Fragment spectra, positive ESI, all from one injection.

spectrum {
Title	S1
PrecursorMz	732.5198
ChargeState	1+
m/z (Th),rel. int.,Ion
173.1327,0.55,C13H17+
184.0735,0.20,
255.2110,0.56,C19H27+
327.2321,1.00,C22H31O2+
}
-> Tentatively CC(C)c1ccc2c(c1)CCC1C(C)(C(=O)OCCOCCOCCOC(=O)C3(C)CCCC4(C)c5ccc(C(C)C)cc5CCC34)CCCC21C (C46H66O6, [M+NH4]+). Likely class: Prenol lipids. It comes off at 1004 s.
Possible structures for C46H66O6 [M+NH4]+ (probability): CC(C)c1ccc2c(c1)CCC1C(C)(C(=O)OCCOCCOCCOC(=O)C3(C)CCCC4(C)c5ccc(C(C)C)cc5CCC34)CCCC21C 62%; not listed 38%

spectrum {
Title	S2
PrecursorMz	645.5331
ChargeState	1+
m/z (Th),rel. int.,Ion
184.0736,0.72,
264.2688,1.00,C18H34N+
502.4989,0.60,C34H64NO+
600.4755,1.00,C34H67NO5P+
}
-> Best ion formula, uncertain: C36H74N2O5P+. Likely class: Sphingolipids. It comes off at 1003 s.

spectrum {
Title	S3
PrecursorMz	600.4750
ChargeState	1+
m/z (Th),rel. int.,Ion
264.2689,1.00,C18H34N+
502.4990,0.25,C34H64NO+
600.4752,0.24,C34H67NO5P+ precursor
}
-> Likely the lipid CerP 34:1;O2 (C34H68NO6P, [M+H-H2O]+). It comes off at 1000 s.

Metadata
MS platform: Q Exactive
Run details: run type: standard; material: lipid standard mix
Data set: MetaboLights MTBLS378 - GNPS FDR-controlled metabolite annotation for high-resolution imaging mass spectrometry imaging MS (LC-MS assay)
Keywords: GNPS Metabolomics MetaboLights
